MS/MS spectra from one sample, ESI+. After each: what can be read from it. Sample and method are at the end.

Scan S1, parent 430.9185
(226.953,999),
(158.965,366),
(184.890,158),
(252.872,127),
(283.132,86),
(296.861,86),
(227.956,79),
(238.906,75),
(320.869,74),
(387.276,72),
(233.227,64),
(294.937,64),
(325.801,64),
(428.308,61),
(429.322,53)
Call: Reads as inorganic or metal-containing ion. Observed at 10.8 min.

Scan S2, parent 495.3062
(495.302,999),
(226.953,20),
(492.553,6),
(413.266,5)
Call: Ion formula C29H45NaO3P+; adduct and structure open. Another ion of the same compound would help confirm this. Observed at 10.3 min.

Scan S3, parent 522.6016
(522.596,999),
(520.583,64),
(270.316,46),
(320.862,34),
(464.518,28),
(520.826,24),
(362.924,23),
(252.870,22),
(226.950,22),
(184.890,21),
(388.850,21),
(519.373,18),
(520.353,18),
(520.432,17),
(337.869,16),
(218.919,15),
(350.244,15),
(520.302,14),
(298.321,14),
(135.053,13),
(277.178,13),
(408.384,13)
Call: Best ion formula, uncertain: C36H76N+. A better scan would help confirm this. Observed at 11.6 min.

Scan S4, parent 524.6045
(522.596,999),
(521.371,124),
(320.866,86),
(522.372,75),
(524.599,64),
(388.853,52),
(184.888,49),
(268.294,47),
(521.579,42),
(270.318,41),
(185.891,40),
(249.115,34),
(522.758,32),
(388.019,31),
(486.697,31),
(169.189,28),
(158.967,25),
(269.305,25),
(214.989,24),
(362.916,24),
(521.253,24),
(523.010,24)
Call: Reads as inorganic or metal-containing ion. Observed at 11.2 min.

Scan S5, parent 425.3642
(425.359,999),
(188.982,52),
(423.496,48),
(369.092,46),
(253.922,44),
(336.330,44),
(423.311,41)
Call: Best ion formula, uncertain: C24H50NaO4+. Another ion of the same compound would help confirm this. Observed at 10.6 min.

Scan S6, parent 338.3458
(338.341,999) precursor,
(321.313,241) C22H41O+,
(303.307,135) C22H39+,
(304.311,113),
(97.103,103) C7H13+,
(322.315,101),
(135.119,94) C10H15+,
(100.077,75) C5H10NO+,
(116.939,72),
(170.154,66) C10H20NO+,
(177.167,62),
(142.143,61),
(240.230,60) C15H30NO+,
(326.940,56),
(223.241,55) C16H31+,
(184.162,53),
(111.118,52) C8H15+,
(149.142,52),
(156.146,52),
(296.292,51) C19H38NO+,
(247.247,50),
(212.200,49) C13H26NO+
Call: Tentatively the lipid FA 22:1 amide (C22H43NO, [M+H]+). A better scan would help confirm this. Observed at 10.4 min.

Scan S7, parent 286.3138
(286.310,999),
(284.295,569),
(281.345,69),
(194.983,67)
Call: Best ion formula, uncertain: C18H40NO+. A better scan would help confirm this. Observed at 11.1 min.

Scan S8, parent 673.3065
(673.300,999) precursor,
(599.263,128),
(655.290,120) C38H40N4NaO5+,
(537.220,105),
(634.309,90),
(583.288,76),
(541.225,75),
(584.269,75),
(600.268,73) C37H39NNaO5+,
(609.245,73),
(601.274,67),
(627.258,65) C36H36N4NaO5+,
(587.269,61),
(628.270,61),
(657.322,58),
(506.280,57),
(334.337,55),
(391.272,52),
(540.212,52),
(629.317,52) C37H42N4NaO4+,
(510.242,51),
(606.426,50)
Call: Likely formula C38H42N4O6 ([M+Na]+, ion C38H42N4NaO6+). A better scan would help confirm this. Observed at 10.2 min.

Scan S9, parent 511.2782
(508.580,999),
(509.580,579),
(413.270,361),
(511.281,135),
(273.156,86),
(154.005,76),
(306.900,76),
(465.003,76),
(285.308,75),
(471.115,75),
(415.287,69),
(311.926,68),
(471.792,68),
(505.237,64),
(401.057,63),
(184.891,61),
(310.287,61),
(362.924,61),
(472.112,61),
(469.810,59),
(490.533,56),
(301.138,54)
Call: Best ion formula, uncertain: C29H45KO3P+. Another ion of the same compound would help confirm this. Some main peaks are unassigned, so the spectrum may be mixed. Observed at 10.3 min.

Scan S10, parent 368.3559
(368.351,999) precursor,
(282.315,528) C19H40N+,
(326.342,332) C21H44NO+,
(283.319,220),
(327.343,159),
(308.330,132) C21H42N+,
(309.339,90),
(252.876,88),
(324.330,57) C21H42NO+,
(184.889,56),
(237.109,53),
(320.868,50),
(366.397,49),
(305.244,39),
(230.916,37),
(298.240,36),
(227.121,35),
(309.911,35),
(123.041,34),
(125.054,34),
(137.058,34),
(211.056,34)
Call: Best ion formula, uncertain: C23H46NO2+. A better scan would help confirm this. Observed at 11.4 min.

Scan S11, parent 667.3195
(667.311,999) precursor,
(593.275,500) C35H37N4O5+,
(503.240,259),
(594.278,192),
(550.290,172),
(504.245,113),
(608.292,110),
(480.248,106),
(158.967,101),
(465.226,99),
(607.287,99) C36H39N4O5+,
(549.284,94),
(259.171,93) C17H23O2+,
(362.928,93),
(466.233,93),
(487.246,93),
(595.280,81),
(580.291,76),
(430.909,74),
(635.278,73),
(665.343,72),
(448.268,67)
Call: Likely formula C38H42N4O7 ([M+H]+, ion C38H43N4O7+). A better scan would help confirm this. Observed at 10.6 min.
Ranked candidates for C38H42N4O7 [M+H]+: COC(=O)CCC1=C(C)c2cc3[nH]c(cc4nc(cc5[nH]c(cc1n2)c(C)c5CCC(=O)OC)C(CCC(=O)OC)=C4C)c(C)c3C(C)=O (0.16) | C=Cc1c2[nH]c(c1C)C=C1N=C(C(=C(O)C(=O)OC)C3=NC(=CC4=NC(=C2)C(C)=C4CC)C(C)=C3C(=O)OC)C(CCC(=O)OCC)C1C (0.04) | CCC1=C(C)C2=NC1=CC1=C(C)C3=C(O)C(C)(C(=O)OC)C(=C4NC(=CC5=NC(=C2)C(CC(=O)OC)=C5C)C(C)C4CCC(=O)OC)C3=N1 (0.03) | other (0.77)

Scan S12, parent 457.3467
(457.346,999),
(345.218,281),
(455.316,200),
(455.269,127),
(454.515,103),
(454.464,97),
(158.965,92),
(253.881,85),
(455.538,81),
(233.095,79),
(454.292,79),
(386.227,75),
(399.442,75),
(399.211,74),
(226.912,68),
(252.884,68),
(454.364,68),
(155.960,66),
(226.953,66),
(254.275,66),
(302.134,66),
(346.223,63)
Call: Best ion formula, uncertain: C24H51NaO4P+. A better scan would help confirm this. Observed at 11.3 min.

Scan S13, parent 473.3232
(417.257,999) C25H38O3P+,
(473.316,980) precursor,
(418.257,500),
(249.067,493),
(361.193,420) C21H30O3P+,
(471.108,367),
(305.133,350) C17H22O3P+,
(306.133,211),
(362.198,148),
(471.329,141),
(172.113,137),
(363.207,126) C21H32O3P+,
(117.053,107),
(248.829,103),
(133.066,101),
(200.978,97),
(379.997,95),
(456.867,95),
(389.330,89),
(133.158,84),
(229.099,84),
(250.075,84)
Call: Likely formula C29H45O3P ([M+H]+, ion C29H46O3P+). Likely class: Benzene and substituted derivatives. A better scan would help confirm this. Observed at 10.3 min.
Ranked candidates for C29H45O3P [M+H]+: CC(C)(C)c1ccc(OP(C)(=O)Oc2ccc(C(C)(C)C)cc2C(C)(C)C)c(C(C)(C)C)c1 (0.20) | bis(2,4-ditert-butylphenyl) methyl phosphite, COP(Oc1ccc(C(C)(C)C)cc1C(C)(C)C)Oc1ccc(C(C)(C)C)cc1C(C)(C)C (0.11) | Cc1cc(C(C)(C)C)c(OP(O)Oc2ccc(C(C)(C)C)cc2C(C)(C)C)c(C(C)(C)C)c1 (0.09) | other (0.60)

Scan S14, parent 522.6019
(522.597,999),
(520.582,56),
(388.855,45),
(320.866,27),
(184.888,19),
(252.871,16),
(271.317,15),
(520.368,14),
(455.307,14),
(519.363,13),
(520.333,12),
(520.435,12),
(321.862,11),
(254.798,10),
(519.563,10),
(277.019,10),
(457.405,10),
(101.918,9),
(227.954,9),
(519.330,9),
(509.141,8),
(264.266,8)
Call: Best ion formula, uncertain: C36H76N+. A better scan would help confirm this. Observed at 11.1 min.

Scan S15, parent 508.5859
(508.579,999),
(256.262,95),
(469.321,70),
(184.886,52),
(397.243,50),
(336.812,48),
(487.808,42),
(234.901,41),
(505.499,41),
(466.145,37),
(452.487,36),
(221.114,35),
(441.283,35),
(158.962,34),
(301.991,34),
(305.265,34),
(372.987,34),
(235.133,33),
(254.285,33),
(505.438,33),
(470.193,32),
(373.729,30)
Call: Best ion formula, uncertain: C35H74N+. A better scan would help confirm this. Observed at 11.5 min.

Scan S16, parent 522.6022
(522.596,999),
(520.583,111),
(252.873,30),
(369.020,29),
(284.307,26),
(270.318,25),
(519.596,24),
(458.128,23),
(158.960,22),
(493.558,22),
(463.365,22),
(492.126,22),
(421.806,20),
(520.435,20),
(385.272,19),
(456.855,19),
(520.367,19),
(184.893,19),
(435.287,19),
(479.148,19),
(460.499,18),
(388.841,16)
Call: Best ion formula, uncertain: C36H76N+. A better scan would help confirm this. Observed at 10.6 min.

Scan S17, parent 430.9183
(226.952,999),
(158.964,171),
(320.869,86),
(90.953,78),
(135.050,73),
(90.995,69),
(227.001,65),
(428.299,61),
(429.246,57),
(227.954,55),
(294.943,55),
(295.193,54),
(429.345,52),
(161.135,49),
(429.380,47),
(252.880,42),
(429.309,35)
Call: Reads as inorganic or metal-containing ion. Observed at 11.3 min.

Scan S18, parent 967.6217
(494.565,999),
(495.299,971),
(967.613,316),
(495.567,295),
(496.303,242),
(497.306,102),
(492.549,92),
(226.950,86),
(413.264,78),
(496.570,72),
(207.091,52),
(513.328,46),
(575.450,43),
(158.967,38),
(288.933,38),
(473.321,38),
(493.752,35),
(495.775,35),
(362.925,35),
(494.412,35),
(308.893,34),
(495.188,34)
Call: Best ion formula, uncertain: C58H90NaO6P2+. Another ion of the same compound would help confirm this. Observed at 10.3 min.

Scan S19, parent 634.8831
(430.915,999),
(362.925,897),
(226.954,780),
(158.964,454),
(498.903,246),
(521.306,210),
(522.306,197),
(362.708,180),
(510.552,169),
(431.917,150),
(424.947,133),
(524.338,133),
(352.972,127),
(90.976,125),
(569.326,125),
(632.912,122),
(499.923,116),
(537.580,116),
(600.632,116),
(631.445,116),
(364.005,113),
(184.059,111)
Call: Reads as inorganic or metal-containing ion. A better scan would help confirm this. Observed at 11.6 min.

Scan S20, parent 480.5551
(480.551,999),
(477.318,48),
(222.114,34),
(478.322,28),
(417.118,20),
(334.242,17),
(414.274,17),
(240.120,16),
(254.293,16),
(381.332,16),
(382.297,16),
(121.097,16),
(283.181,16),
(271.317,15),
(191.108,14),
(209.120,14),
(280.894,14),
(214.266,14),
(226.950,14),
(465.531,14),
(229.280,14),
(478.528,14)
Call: Best ion formula, uncertain: C33H70N+. A better scan would help confirm this. Observed at 10.5 min.

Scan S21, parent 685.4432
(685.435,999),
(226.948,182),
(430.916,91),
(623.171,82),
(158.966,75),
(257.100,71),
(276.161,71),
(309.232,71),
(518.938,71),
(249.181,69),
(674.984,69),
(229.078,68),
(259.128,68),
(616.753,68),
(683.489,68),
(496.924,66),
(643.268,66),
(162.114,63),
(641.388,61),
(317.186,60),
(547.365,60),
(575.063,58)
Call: Best ion formula, uncertain: C42H63NaO4P+. Another ion of the same compound would help confirm this. Observed at 11.4 min.

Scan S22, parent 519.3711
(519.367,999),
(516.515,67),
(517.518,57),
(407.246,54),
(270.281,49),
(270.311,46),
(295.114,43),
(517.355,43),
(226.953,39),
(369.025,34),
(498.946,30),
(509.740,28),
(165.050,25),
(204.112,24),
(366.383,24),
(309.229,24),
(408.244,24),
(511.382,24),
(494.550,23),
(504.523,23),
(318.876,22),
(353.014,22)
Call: Best ion formula, uncertain: C29H52NaO6+. A better scan would help confirm this. Observed at 11.2 min.

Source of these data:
Species: Cyanobacteria
Acquired on: maXis
Preparation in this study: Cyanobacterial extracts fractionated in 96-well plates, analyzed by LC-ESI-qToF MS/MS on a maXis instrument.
Sample metadata: method: LC-ESI-qToF MS/MS, maXis
Study: Cyanobacteria
